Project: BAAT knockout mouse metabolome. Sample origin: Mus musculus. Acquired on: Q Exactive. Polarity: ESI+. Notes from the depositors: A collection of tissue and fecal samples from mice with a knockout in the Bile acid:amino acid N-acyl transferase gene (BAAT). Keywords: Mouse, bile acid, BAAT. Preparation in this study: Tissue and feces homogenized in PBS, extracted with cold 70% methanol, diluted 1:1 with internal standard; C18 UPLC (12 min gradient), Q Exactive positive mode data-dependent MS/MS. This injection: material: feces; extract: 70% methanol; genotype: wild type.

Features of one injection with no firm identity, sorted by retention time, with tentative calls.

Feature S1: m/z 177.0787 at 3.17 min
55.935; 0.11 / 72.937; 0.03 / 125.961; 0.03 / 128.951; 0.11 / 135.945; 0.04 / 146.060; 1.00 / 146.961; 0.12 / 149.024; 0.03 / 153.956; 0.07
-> Best ion formula, uncertain: C8H14KN2+. This ion alone may not settle the call. Some main peaks are unassigned, so the spectrum may be mixed.

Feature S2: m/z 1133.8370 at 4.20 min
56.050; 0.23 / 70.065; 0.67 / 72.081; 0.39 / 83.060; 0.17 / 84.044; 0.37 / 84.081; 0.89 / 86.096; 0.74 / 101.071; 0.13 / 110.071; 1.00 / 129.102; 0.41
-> Small ions: 129.102 C6H13N2O+, 110.071 C5H8N3+, 101.071 C4H9N2O+, 86.096 C5H12N+, 84.081 C5H10N+, 84.044 C4H6NO+, 83.060 C4H7N2+, 72.081 C4H10N+, 70.065 C4H8N+, 56.050 C3H6N+. Commonly read as 110.071 (histidine immonium), 86.096 (leucine or isoleucine immonium), 84.081 (lysine or pipecolate immonium), though other structures fit. No confident formula. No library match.

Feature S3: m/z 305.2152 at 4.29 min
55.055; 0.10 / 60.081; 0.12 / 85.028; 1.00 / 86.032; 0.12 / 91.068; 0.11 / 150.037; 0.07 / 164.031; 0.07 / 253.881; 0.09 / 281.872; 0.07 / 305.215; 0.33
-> Small ions: 85.028 C4H5O2+, 60.081 C3H10N+, 55.055 C4H7+. Commonly read as 85.028 (the acylcarnitine marker), though other structures fit. No confident formula. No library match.

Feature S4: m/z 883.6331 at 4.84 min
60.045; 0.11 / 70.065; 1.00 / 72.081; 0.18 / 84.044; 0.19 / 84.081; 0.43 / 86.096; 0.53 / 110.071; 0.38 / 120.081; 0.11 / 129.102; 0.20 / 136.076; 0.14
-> Small ions: 136.076 C8H10NO+, 129.102 C6H13N2O+, 120.081 C8H10N+, 110.071 C5H8N3+, 86.096 C5H12N+, 84.081 C5H10N+, 84.044 C4H6NO+, 72.081 C4H10N+, 70.065 C4H8N+, 60.045 C2H6NO+. Commonly read as 110.071 (histidine immonium), 86.096 (leucine or isoleucine immonium), 84.081 (lysine or pipecolate immonium), though other structures fit. No confident formula. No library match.

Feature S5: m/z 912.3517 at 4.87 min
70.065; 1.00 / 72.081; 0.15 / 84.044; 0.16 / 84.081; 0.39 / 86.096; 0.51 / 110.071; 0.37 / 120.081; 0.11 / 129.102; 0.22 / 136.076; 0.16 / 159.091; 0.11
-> Small ions: 159.091 C10H11N2+, 136.076 C8H10NO+, 129.102 C6H13N2O+, 120.081 C8H10N+, 110.071 C5H8N3+, 86.096 C5H12N+, 84.081 C5H10N+, 84.044 C4H6NO+, 72.081 C4H10N+, 70.065 C4H8N+. Commonly read as 136.076 (tyrosine immonium), 110.071 (histidine immonium), 86.096 (leucine or isoleucine immonium), though other structures fit. No confident formula. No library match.

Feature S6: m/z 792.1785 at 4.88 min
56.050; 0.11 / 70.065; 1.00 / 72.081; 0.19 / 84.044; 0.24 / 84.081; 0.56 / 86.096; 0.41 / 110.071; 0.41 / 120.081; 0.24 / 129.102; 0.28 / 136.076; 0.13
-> Small ions: 136.076 C8H10NO+, 129.102 C6H13N2O+, 120.081 C8H10N+, 110.071 C5H8N3+, 86.096 C5H12N+, 84.081 C5H10N+, 84.044 C4H6NO+, 72.081 C4H10N+, 70.065 C4H8N+, 56.050 C3H6N+. Commonly read as 120.081 (phenylalanine immonium), 110.071 (histidine immonium), 86.096 (leucine or isoleucine immonium), though other structures fit. No confident formula. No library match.

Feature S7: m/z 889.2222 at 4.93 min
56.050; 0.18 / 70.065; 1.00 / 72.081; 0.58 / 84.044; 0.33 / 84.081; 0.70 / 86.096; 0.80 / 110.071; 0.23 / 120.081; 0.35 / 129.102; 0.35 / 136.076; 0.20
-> Small ions: 136.076 C8H10NO+, 129.102 C6H13N2O+, 120.081 C8H10N+, 110.071 C5H8N3+, 86.096 C5H12N+, 84.081 C5H10N+, 84.044 C4H6NO+, 72.081 C4H10N+, 70.065 C4H8N+, 56.050 C3H6N+. Commonly read as 136.076 (tyrosine immonium), 120.081 (phenylalanine immonium), 110.071 (histidine immonium), though other structures fit. No confident formula. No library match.

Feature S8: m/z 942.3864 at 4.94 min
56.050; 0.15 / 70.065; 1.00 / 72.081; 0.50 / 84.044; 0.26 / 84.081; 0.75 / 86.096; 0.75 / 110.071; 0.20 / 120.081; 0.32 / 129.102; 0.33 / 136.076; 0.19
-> Small ions: 136.076 C8H10NO+, 129.102 C6H13N2O+, 120.081 C8H10N+, 110.071 C5H8N3+, 86.096 C5H12N+, 84.081 C5H10N+, 84.044 C4H6NO+, 72.081 C4H10N+, 70.065 C4H8N+, 56.050 C3H6N+. Commonly read as 136.076 (tyrosine immonium), 120.081 (phenylalanine immonium), 110.071 (histidine immonium), though other structures fit. No confident formula. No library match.

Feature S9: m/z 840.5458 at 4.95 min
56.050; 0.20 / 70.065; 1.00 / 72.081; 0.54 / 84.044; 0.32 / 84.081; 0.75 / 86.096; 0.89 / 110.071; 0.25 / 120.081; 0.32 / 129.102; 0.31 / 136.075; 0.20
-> Small ions: 136.075 C8H10NO+, 129.102 C6H13N2O+, 120.081 C8H10N+, 110.071 C5H8N3+, 86.096 C5H12N+, 84.081 C5H10N+, 84.044 C4H6NO+, 72.081 C4H10N+, 70.065 C4H8N+, 56.050 C3H6N+. Commonly read as 136.075 (tyrosine immonium), 120.081 (phenylalanine immonium), 110.071 (histidine immonium), though other structures fit. No confident formula. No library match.

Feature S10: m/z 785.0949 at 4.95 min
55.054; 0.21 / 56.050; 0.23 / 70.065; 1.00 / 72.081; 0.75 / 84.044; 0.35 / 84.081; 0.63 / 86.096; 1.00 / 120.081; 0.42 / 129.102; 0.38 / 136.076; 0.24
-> Small ions: 136.076 C8H10NO+, 129.102 C6H13N2O+, 120.081 C8H10N+, 86.096 C5H12N+, 84.081 C5H10N+, 84.044 C4H6NO+, 72.081 C4H10N+, 70.065 C4H8N+, 56.050 C3H6N+, 55.054 C4H7+. Commonly read as 136.076 (tyrosine immonium), 120.081 (phenylalanine immonium), 86.096 (leucine or isoleucine immonium), though other structures fit. No confident formula. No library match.

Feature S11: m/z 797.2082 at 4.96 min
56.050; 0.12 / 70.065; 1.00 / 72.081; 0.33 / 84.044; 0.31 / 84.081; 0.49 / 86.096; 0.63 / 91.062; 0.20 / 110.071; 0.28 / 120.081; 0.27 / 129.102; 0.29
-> Small ions: 129.102 C6H13N2O+, 120.081 C8H10N+, 110.071 C5H8N3+, 86.096 C5H12N+, 84.081 C5H10N+, 84.044 C4H6NO+, 72.081 C4H10N+, 70.065 C4H8N+, 56.050 C3H6N+. Commonly read as 120.081 (phenylalanine immonium), 110.071 (histidine immonium), 86.096 (leucine or isoleucine immonium), though other structures fit. No confident formula. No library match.

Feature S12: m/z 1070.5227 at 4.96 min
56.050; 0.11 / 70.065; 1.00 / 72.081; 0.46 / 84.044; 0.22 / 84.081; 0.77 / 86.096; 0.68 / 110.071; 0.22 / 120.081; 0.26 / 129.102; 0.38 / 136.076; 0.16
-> Small ions: 136.076 C8H10NO+, 129.102 C6H13N2O+, 120.081 C8H10N+, 110.071 C5H8N3+, 86.096 C5H12N+, 84.081 C5H10N+, 84.044 C4H6NO+, 72.081 C4H10N+, 70.065 C4H8N+, 56.050 C3H6N+. Commonly read as 136.076 (tyrosine immonium), 120.081 (phenylalanine immonium), 110.071 (histidine immonium), though other structures fit. No confident formula. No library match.

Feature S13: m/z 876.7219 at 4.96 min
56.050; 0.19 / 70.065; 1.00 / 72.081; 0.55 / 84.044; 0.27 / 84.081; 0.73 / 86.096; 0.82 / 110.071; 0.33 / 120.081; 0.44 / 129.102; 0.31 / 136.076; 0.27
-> Small ions: 136.076 C8H10NO+, 129.102 C6H13N2O+, 120.081 C8H10N+, 110.071 C5H8N3+, 86.096 C5H12N+, 84.081 C5H10N+, 84.044 C4H6NO+, 72.081 C4H10N+, 70.065 C4H8N+, 56.050 C3H6N+. Commonly read as 136.076 (tyrosine immonium), 120.081 (phenylalanine immonium), 110.071 (histidine immonium), though other structures fit. No confident formula. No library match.

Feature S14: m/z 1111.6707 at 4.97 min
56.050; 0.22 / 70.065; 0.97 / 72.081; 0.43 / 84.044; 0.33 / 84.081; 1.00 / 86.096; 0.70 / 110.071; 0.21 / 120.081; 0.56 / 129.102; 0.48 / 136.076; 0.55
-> Small ions: 136.076 C8H10NO+, 129.102 C6H13N2O+, 120.081 C8H10N+, 110.071 C5H8N3+, 86.096 C5H12N+, 84.081 C5H10N+, 84.044 C4H6NO+, 72.081 C4H10N+, 70.065 C4H8N+, 56.050 C3H6N+. Commonly read as 136.076 (tyrosine immonium), 120.081 (phenylalanine immonium), 110.071 (histidine immonium), though other structures fit. No confident formula. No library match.

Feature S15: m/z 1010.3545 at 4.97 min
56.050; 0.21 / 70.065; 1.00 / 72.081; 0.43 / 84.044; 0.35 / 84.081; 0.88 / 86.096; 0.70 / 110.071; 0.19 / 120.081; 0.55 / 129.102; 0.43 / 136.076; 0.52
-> Small ions: 136.076 C8H10NO+, 129.102 C6H13N2O+, 120.081 C8H10N+, 110.071 C5H8N3+, 86.096 C5H12N+, 84.081 C5H10N+, 84.044 C4H6NO+, 72.081 C4H10N+, 70.065 C4H8N+, 56.050 C3H6N+. Commonly read as 136.076 (tyrosine immonium), 120.081 (phenylalanine immonium), 110.071 (histidine immonium), though other structures fit. No confident formula. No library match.

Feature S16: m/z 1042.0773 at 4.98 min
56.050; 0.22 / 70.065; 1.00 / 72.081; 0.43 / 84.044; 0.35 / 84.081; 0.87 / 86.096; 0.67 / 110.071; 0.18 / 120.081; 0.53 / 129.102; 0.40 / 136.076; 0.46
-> Small ions: 136.076 C8H10NO+, 129.102 C6H13N2O+, 120.081 C8H10N+, 110.071 C5H8N3+, 86.096 C5H12N+, 84.081 C5H10N+, 84.044 C4H6NO+, 72.081 C4H10N+, 70.065 C4H8N+, 56.050 C3H6N+. Commonly read as 136.076 (tyrosine immonium), 120.081 (phenylalanine immonium), 110.071 (histidine immonium), though other structures fit. No confident formula. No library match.

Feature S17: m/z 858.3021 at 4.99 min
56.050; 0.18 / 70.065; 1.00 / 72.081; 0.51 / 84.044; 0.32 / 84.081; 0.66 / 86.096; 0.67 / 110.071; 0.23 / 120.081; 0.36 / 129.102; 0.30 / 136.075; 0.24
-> Small ions: 136.075 C8H10NO+, 129.102 C6H13N2O+, 120.081 C8H10N+, 110.071 C5H8N3+, 86.096 C5H12N+, 84.081 C5H10N+, 84.044 C4H6NO+, 72.081 C4H10N+, 70.065 C4H8N+, 56.050 C3H6N+. Commonly read as 136.075 (tyrosine immonium), 120.081 (phenylalanine immonium), 110.071 (histidine immonium), though other structures fit. No confident formula. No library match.

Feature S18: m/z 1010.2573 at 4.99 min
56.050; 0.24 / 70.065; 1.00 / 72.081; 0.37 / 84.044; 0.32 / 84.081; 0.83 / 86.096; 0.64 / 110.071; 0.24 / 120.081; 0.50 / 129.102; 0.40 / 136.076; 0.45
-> Small ions: 136.076 C8H10NO+, 129.102 C6H13N2O+, 120.081 C8H10N+, 110.071 C5H8N3+, 86.096 C5H12N+, 84.081 C5H10N+, 84.044 C4H6NO+, 72.081 C4H10N+, 70.065 C4H8N+, 56.050 C3H6N+. Commonly read as 136.076 (tyrosine immonium), 120.081 (phenylalanine immonium), 110.071 (histidine immonium), though other structures fit. No confident formula. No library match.

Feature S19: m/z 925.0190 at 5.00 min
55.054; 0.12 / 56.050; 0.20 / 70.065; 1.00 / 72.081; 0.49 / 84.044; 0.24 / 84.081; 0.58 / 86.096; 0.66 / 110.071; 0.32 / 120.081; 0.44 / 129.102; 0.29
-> Small ions: 129.102 C6H13N2O+, 120.081 C8H10N+, 110.071 C5H8N3+, 86.096 C5H12N+, 84.081 C5H10N+, 84.044 C4H6NO+, 72.081 C4H10N+, 70.065 C4H8N+, 56.050 C3H6N+, 55.054 C4H7+. Commonly read as 120.081 (phenylalanine immonium), 110.071 (histidine immonium), 86.096 (leucine or isoleucine immonium), though other structures fit. No confident formula. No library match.

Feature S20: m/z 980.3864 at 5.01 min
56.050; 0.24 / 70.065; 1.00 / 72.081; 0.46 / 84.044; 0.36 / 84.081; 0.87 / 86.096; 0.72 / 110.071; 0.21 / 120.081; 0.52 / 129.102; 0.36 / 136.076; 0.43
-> Small ions: 136.076 C8H10NO+, 129.102 C6H13N2O+, 120.081 C8H10N+, 110.071 C5H8N3+, 86.096 C5H12N+, 84.081 C5H10N+, 84.044 C4H6NO+, 72.081 C4H10N+, 70.065 C4H8N+, 56.050 C3H6N+. Commonly read as 136.076 (tyrosine immonium), 120.081 (phenylalanine immonium), 110.071 (histidine immonium), though other structures fit. No confident formula. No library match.

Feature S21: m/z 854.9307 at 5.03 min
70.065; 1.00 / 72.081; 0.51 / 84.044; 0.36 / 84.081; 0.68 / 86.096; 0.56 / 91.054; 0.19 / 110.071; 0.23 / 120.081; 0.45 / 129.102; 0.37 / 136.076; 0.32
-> Small ions: 136.076 C8H10NO+, 129.102 C6H13N2O+, 120.081 C8H10N+, 110.071 C5H8N3+, 91.054 C7H7+, 86.096 C5H12N+, 84.081 C5H10N+, 84.044 C4H6NO+, 72.081 C4H10N+, 70.065 C4H8N+. Commonly read as 136.076 (tyrosine immonium), 120.081 (phenylalanine immonium), 110.071 (histidine immonium), though other structures fit. No confident formula. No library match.

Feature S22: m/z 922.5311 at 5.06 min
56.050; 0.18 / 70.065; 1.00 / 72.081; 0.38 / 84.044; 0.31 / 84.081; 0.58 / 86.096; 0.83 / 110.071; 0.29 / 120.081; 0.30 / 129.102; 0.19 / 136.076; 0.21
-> Small ions: 136.076 C8H10NO+, 129.102 C6H13N2O+, 120.081 C8H10N+, 110.071 C5H8N3+, 86.096 C5H12N+, 84.081 C5H10N+, 84.044 C4H6NO+, 72.081 C4H10N+, 70.065 C4H8N+, 56.050 C3H6N+. Commonly read as 136.076 (tyrosine immonium), 120.081 (phenylalanine immonium), 110.071 (histidine immonium), though other structures fit. No confident formula. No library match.

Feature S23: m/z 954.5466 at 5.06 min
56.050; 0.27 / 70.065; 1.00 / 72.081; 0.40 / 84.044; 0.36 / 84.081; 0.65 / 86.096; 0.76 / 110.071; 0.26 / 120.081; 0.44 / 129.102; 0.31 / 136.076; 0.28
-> Small ions: 136.076 C8H10NO+, 129.102 C6H13N2O+, 120.081 C8H10N+, 110.071 C5H8N3+, 86.096 C5H12N+, 84.081 C5H10N+, 84.044 C4H6NO+, 72.081 C4H10N+, 70.065 C4H8N+, 56.050 C3H6N+. Commonly read as 136.076 (tyrosine immonium), 120.081 (phenylalanine immonium), 110.071 (histidine immonium), though other structures fit. No confident formula. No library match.

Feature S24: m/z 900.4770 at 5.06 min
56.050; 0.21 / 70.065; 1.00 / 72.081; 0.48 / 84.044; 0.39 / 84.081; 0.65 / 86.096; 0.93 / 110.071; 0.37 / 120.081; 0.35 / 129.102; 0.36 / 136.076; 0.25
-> Small ions: 136.076 C8H10NO+, 129.102 C6H13N2O+, 120.081 C8H10N+, 110.071 C5H8N3+, 86.096 C5H12N+, 84.081 C5H10N+, 84.044 C4H6NO+, 72.081 C4H10N+, 70.065 C4H8N+, 56.050 C3H6N+. Commonly read as 136.076 (tyrosine immonium), 120.081 (phenylalanine immonium), 110.071 (histidine immonium), though other structures fit. No confident formula. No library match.

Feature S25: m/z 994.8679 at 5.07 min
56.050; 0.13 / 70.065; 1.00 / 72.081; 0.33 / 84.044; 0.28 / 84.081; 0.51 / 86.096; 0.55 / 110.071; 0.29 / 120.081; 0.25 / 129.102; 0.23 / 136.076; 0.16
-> Small ions: 136.076 C8H10NO+, 129.102 C6H13N2O+, 120.081 C8H10N+, 110.071 C5H8N3+, 86.096 C5H12N+, 84.081 C5H10N+, 84.044 C4H6NO+, 72.081 C4H10N+, 70.065 C4H8N+, 56.050 C3H6N+. Commonly read as 136.076 (tyrosine immonium), 120.081 (phenylalanine immonium), 110.071 (histidine immonium), though other structures fit. No confident formula. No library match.

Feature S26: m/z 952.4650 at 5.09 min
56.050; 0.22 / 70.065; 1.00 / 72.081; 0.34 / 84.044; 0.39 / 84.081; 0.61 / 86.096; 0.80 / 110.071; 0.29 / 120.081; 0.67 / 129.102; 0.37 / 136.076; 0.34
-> Small ions: 136.076 C8H10NO+, 129.102 C6H13N2O+, 120.081 C8H10N+, 110.071 C5H8N3+, 86.096 C5H12N+, 84.081 C5H10N+, 84.044 C4H6NO+, 72.081 C4H10N+, 70.065 C4H8N+, 56.050 C3H6N+. Commonly read as 136.076 (tyrosine immonium), 120.081 (phenylalanine immonium), 110.071 (histidine immonium), though other structures fit. No confident formula. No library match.

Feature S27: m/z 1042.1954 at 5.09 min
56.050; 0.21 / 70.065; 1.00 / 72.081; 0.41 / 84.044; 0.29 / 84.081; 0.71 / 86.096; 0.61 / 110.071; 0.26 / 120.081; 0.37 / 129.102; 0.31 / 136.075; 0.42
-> Small ions: 136.075 C8H10NO+, 129.102 C6H13N2O+, 120.081 C8H10N+, 110.071 C5H8N3+, 86.096 C5H12N+, 84.081 C5H10N+, 84.044 C4H6NO+, 72.081 C4H10N+, 70.065 C4H8N+, 56.050 C3H6N+. Commonly read as 136.075 (tyrosine immonium), 120.081 (phenylalanine immonium), 110.071 (histidine immonium), though other structures fit. No confident formula. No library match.

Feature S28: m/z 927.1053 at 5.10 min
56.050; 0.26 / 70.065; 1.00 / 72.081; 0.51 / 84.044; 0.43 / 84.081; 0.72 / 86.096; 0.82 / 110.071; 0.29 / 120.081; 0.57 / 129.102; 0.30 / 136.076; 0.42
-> Small ions: 136.076 C8H10NO+, 129.102 C6H13N2O+, 120.081 C8H10N+, 110.071 C5H8N3+, 86.096 C5H12N+, 84.081 C5H10N+, 84.044 C4H6NO+, 72.081 C4H10N+, 70.065 C4H8N+, 56.050 C3H6N+. Commonly read as 136.076 (tyrosine immonium), 120.081 (phenylalanine immonium), 110.071 (histidine immonium), though other structures fit. No confident formula. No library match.

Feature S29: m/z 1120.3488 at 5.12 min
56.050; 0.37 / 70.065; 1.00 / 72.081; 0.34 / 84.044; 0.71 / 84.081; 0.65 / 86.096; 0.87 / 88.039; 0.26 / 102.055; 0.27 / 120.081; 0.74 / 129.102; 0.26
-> Small ions: 129.102 C6H13N2O+, 120.081 C8H10N+, 102.055 C4H8NO2+, 88.039 C3H6NO2+, 86.096 C5H12N+, 84.081 C5H10N+, 84.044 C4H6NO+, 72.081 C4H10N+, 70.065 C4H8N+, 56.050 C3H6N+. Commonly read as 120.081 (phenylalanine immonium), 86.096 (leucine or isoleucine immonium), 84.081 (lysine or pipecolate immonium), though other structures fit. No confident formula. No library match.

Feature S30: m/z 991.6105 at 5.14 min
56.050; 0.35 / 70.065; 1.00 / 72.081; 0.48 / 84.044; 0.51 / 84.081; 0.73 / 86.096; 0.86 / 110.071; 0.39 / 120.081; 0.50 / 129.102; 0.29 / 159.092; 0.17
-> Likely formula C27H45NO5S ([2M+H]+, ion C54H91N2O10S2+). Class: Steroids and steroid derivatives. This ion alone may not settle the call.
Assigned peaks: 56.050 = C3H6N+; 70.065 = C4H8N+; 72.081 = C4H10N+; 84.044 = C4H6NO+; 84.081 = C5H10N+; 86.096 = C5H12N+; 120.081 = C8H10N+; 129.102 = C6H13N2O+; 159.092 = C10H11N2+
